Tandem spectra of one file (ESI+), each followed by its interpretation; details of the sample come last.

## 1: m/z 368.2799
strong (>30%): 351.2192 351.1810 333.2081 333.1708 315.1961 305.2129 287.2025 273.1866 145.1013 [C11H13+] 133.1015 [C10H13+] 121.1012 [C9H13+] 119.0858 [C9H11+] 109.1015 [C8H13+] 107.0856 [C8H11+] 95.0856 [C7H11+] 93.0701 [C7H9+] 81.0701 [C6H9+]
medium (5-30%): 319.1926 319.1560 301.1820 291.1973 175.1119 [C12H15O+] 167.1070 [C10H15O2+] 165.1273 [C11H17O+] 159.1174 [C12H15+] 149.0960 [C10H13O+] 147.1171 [C11H15+] 137.0965 [C9H13O+] 135.1172 [C10H15+] 135.0809 [C9H11O+] 125.0965 [C8H13O+] 123.1168 [C9H15+] 123.0810 [C8H11O+] 105.0701 [C8H9+] 95.0494 [C6H7O+] 85.0651 [C5H9O+]
Annotation: Likely formula C21H34O4 ([M+NH4]+, ion C21H38NO4+). RT 571 s.

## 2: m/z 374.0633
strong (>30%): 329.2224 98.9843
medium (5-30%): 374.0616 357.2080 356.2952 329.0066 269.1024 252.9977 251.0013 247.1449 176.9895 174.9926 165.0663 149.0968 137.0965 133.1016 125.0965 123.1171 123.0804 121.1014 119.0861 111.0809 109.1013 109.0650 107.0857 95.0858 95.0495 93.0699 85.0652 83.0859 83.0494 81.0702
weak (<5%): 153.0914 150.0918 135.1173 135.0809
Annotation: Low-mass fragments fit 149.0968 C10H13O+, 137.0965 C9H13O+, 133.1016 C10H13+, 125.0965 C8H13O+, 123.1171 C9H15+, 123.0804 C8H11O+, 121.1014 C9H13+, 119.0861 C9H11+, 111.0809 C7H11O+, 109.1013 C8H13+, 109.0650 C7H9O+, 107.0857 C8H11+, 95.0858 C7H11+, 95.0495 C6H7O+, 93.0699 C7H9+, 85.0652 C5H9O+, 83.0859 C6H11+, 83.0494 C5H7O+, 81.0702 C6H9+. RT 567 s.

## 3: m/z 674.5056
strong (>30%): 175.1332 [C9H19O3+] 117.0912 [C6H13O2+]
medium (5-30%): 233.1750 [C12H25O4+] 115.0756 [C6H11O2+] 99.0806 [C6H11O+]
weak (<5%): 291.2167 101.0963 [C6H13O+] 97.0650 87.0443
Annotation: [M+NH4]+ of C33H68O12, probably PPG (11), CC(O)COC(C)COC(C)COC(C)COC(C)COC(C)COC(C)COC(C)COC(C)COC(C)COC(C)CO. Likely class: Organooxygen compounds. RT 578 s.
Possible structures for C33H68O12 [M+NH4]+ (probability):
PPG (11), CC(O)COC(C)COC(C)COC(C)COC(C)COC(C)COC(C)COC(C)COC(C)COC(C)COC(C)CO, p=0.71
something else, p=0.29

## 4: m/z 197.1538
strong (>30%): 197.1538 [precursor]
medium (5-30%): 165.0702 151.1484 [C11H19+ loss of CH2O2] 127.0755 [C7H11O2+ loss of C5H10] 123.0806 [C8H11O+ loss of C4H10O] 95.0857 [C7H11+]
weak (<5%): 179.1432 [C12H19O+ loss of H2O] 179.1069 153.1387 141.0912 [C8H13O2+ loss of C4H8] 137.1327 [C10H17+ loss of C2H4O2] 137.0962 [C9H13O+ loss of C3H8O] 126.0677 123.1168 121.1013 119.0857 113.0599 109.1014 [C8H13+ loss of C4H8O2] 109.0650 [C7H9O+ loss of C5H12O] 99.0805 99.0443 97.1013 [C7H13+] 95.0493 85.0650 85.0286 [C4H5O2+] 83.0858 [C6H11+] 83.0494 [C5H7O+] 81.0702 [C6H9+]
Annotation: Likely formula C12H20O2 ([M+H]+, ion C12H21O2+). RT 582 s.
Possible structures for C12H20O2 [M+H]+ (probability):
3,4,5-Trimethyl-5-pentyl-5H-furan-2-one, CCCCCC1(C)OC(=O)C(C)=C1C, p=0.09
2-hexyl-2,5-dimethylfuran-3-one, CCCCCCC1(C)OC(C)=CC1=O, p=0.04
4-hexyl-5,5-dimethylfuran-2-one, CCCCCCC1=CC(=O)OC1(C)C, p=0.03
something else, p=0.84

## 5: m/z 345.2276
strong (>30%): 309.2419 277.2166 199.1694 [C12H23O2+] 181.1589 [C12H21O+] 163.1483 [C12H19+] 147.0654 [C6H11O4+] 139.1119 [C9H15O+] 129.0547 [C6H9O3+] 121.1013 [C9H13+] 111.0442 [C6H7O2+] 101.0598 [C5H9O2+] 95.0857 [C7H11+] 81.0701 [C6H9+]
medium (5-30%): 295.2273 217.1436 [C11H21O4+] 183.1381 [C11H19O2+] 165.1277 [C11H17O+] 155.1068 [C9H15O2+] 149.0964 [C10H13O+] 147.1170 [C11H15+] 135.1170 [C10H15+] 131.0857 [C10H11+] 125.0963 [C8H13O+] 113.0962 [C7H13O+] 111.0805 [C7H11O+] 109.1013 [C8H13+] 107.0856 [C8H11+] 105.0699 [C8H9+] 99.0805 [C6H11O+] 97.1013 [C7H13+] 97.0650 [C6H9O+] 93.0700 [C7H9+] 85.1014 [C6H13+] 83.0858 [C6H11+] 83.0494 [C5H7O+] 79.0545 [C6H7+]
Annotation: Likely formula C18H32O6 ([M+H]+, ion C18H33O6+). RT 579 s.

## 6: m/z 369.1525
strong (>30%): 369.1535 [precursor]
medium (5-30%): 327.1419 [C14H24NaO7+ loss of C2H2O] 309.1312 [C14H22NaO6+ loss of C2H4O2] 281.1357 [C13H22NaO5+ loss of C3H4O3] 242.1299 207.0633 [C9H12NaO4+] 181.1591 [C12H21O+] 163.1486 [C12H19+] 157.1011 [C12H13+] 153.0913 [C9H13O2+] 149.0965 [C10H13O+] 145.1013 [C11H13+] 137.0603 [C8H9O2+] 135.1170 [C10H15+] 133.1014 [C10H13+] 125.0963 [C8H13O+] 123.1171 [C9H15+] 123.0807 [C8H11O+] 121.1014 [C9H13+] 119.0856 [C9H11+] 113.0965 [C7H13O+] 111.0807 [C7H11O+] 109.1014 [C8H13+] 109.0649 [C7H9O+] 107.0857 [C8H11+] 105.0700 [C8H9+] 95.0857 [C7H11+] 93.0701 [C7H9+] 89.0599 [C4H9O2+] 85.0651 [C5H9O+] 83.0858 [C6H11+] 81.0702 [C6H9+]
weak (<5%): 159.1174 [C12H15+] 135.0810 [C9H11O+] 125.0601 [C7H9O2+] 95.0493 [C6H7O+]
Annotation: Likely formula C16H26O8 ([M+Na]+, ion C16H26NaO8+). RT 581 s.

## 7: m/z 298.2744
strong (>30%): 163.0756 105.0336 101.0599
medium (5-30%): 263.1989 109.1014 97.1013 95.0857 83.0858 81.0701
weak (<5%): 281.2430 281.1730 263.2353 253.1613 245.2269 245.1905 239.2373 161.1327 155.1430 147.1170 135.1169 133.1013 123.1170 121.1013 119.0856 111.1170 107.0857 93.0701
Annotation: Ion formula C18H36NO2+; adduct and structure open. RT 576 s.

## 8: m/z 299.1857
strong (>30%): 164.0790 163.0757 [C10H11O2+] 109.1014 [C8H13+] 101.0599 [C5H9O2+] 95.0857 [C7H11+]
medium (5-30%): 281.1894 281.1538 267.1383 263.2014 253.1595 249.1483 [C15H21O3+ loss of CH6O2] 239.1441 225.1278 183.1172 [C14H15+] 173.1176 [C9H17O3+] 159.1171 [C12H15+] 155.1069 [C9H15O2+] 145.1015 [C11H13+] 137.0965 [C9H13O+] 135.1169 [C10H15+] 133.1015 [C10H13+] 123.1169 [C9H15+] 121.1014 [C9H13+] 119.0858 [C9H11+] 111.0807 [C7H11O+] 107.0857 [C8H11+] 106.0370 105.0699 [C8H9+] 105.0337 [C7H5O+] 102.0632 93.0701 [C7H9+] 91.0544 [C7H7+] 85.0651 [C5H9O+] 83.0857 [C6H11+] 81.0702 [C6H9+] 79.0544 [C6H7+]
Annotation: Ion formula probably C16H27O5+. RT 581 s.

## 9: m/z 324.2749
strong (>30%): 195.1229 [C8H19O5+] 133.0861 [C6H13O3+] 89.0599 [C4H9O2+]
medium (5-30%): 307.2484 [C16H35O5+ loss of NH3] 177.1124 [C8H17O4+] 151.0967 [C6H15O4+] 107.0704 [C4H11O3+]
weak (<5%): 307.1963 289.1800 271.2058 261.1855
Annotation: [M+NH4]+ of C16H34O5, probably CCCCCCCCOCCOCCOCCOCCO. RT 578 s.
Possible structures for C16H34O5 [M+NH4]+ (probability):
CCCCCCCCOCCOCCOCCOCCO, p=0.72
something else, p=0.28

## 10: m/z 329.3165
strong (>30%): 268.2639 [C17H34NO+ loss of C2H7NO] 98.9843
medium (5-30%): 329.3189 [precursor] 174.9924
weak (<5%): 176.9893
Annotation: Tentatively N,N-dimethyl-3-(tetradecanoylamino)propan-1-amine oxide, CCCCCCCCCCCCCC(=O)NCCC[N+](C)(C)[O-] or a related isomer (C19H40N2O2, [M+H]+). Likely class: Fatty Acyls. RT 572 s.
Possible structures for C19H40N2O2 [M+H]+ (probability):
N,N-dimethyl-3-(tetradecanoylamino)propan-1-amine oxide, CCCCCCCCCCCCCC(=O)NCCC[N+](C)(C)[O-], p=0.57
something else, p=0.43

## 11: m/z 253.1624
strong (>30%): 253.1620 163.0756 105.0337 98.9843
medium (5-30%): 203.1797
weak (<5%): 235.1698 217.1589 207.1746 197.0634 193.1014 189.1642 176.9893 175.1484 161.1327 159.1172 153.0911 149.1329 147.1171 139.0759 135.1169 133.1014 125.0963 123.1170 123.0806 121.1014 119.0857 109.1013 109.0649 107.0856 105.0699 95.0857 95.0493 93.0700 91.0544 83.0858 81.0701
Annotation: Low-mass fragments fit 147.1171 C11H15+, 133.1014 C10H13+, 121.1014 C9H13+, 119.0857 C9H11+, 109.1013 C8H13+, 107.0856 C8H11+, 95.0857 C7H11+, 93.0700 C7H9+, 81.0701 C6H9+. RT 568 s.

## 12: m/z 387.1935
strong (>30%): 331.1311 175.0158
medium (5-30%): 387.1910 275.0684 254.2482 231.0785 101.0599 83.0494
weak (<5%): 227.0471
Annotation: Likely formula C21H26N2O5 ([M+H]+, ion C21H27N2O5+). RT 580 s.

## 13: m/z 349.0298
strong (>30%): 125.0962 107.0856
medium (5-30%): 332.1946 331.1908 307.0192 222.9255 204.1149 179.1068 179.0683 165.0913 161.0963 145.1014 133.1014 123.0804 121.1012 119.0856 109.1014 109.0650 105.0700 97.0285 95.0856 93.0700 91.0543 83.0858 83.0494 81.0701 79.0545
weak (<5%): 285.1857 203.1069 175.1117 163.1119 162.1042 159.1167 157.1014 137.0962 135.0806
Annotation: Low-mass fragments fit 145.1014 C11H13+, 133.1014 C10H13+, 125.0962 C8H13O+, 123.0804 C8H11O+, 121.1012 C9H13+, 119.0856 C9H11+, 109.1014 C8H13+, 109.0650 C7H9O+, 107.0856 C8H11+, 105.0700 C8H9+, 97.0285 C5H5O2+, 95.0856 C7H11+, 93.0700 C7H9+, 91.0543 C7H7+, 83.0858 C6H11+, 83.0494 C5H7O+, 81.0701 C6H9+, 79.0545 C6H7+. Formula candidates: C14H14BrN4O2+ (score 0.36, explains 83%). RT 572 s.

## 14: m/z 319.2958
strong (>30%): 242.2117 [C14H28NO2+ loss of C3H11NO]
medium (5-30%): 255.2433 [C15H31N2O+ loss of C2H8O2] 210.1854 114.0632 113.0598 [C6H9O2+]
weak (<5%): 225.1852 175.1483 133.1013 109.1013 95.0856 [C7H11+] 81.0701
Annotation: Ion formula probably C17H39N2O3+. Another ion of the same compound would help confirm this. RT 566 s.

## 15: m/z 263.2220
strong (>30%): 151.0968 [C6H15O4+] 89.0599
medium (5-30%): 189.0727 133.0861 107.0705 [C4H11O3+]
weak (<5%): 245.1906 245.1554 217.1595 203.1437 203.0881 189.1643 187.1486 175.0574 173.1327 171.1172 159.1173 157.1016 147.1171 145.1014 133.1010 121.1014 119.0856 109.1012 107.0856 105.0700 95.0857 83.0858 81.0702
Annotation: Tentatively 2-[2-(2-octoxyethoxy)ethoxy]ethanol, CCCCCCCCOCCOCCOCCO or a related isomer (C14H30O4, [M+H]+). RT 577 s.
Possible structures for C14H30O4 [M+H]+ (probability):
2-[2-(2-octoxyethoxy)ethoxy]ethanol, CCCCCCCCOCCOCCOCCO, p=0.14
something else, p=0.86

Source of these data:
Source given for the study: environmental samples
Instrument: Q Exactive
Study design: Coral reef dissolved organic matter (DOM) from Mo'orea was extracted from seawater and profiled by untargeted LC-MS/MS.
Method: Q Exactive LC-MS/MS, PPL extract
Setting: coral reef, Mo'orea
Material: seawater DOM (PPL extract)
Project: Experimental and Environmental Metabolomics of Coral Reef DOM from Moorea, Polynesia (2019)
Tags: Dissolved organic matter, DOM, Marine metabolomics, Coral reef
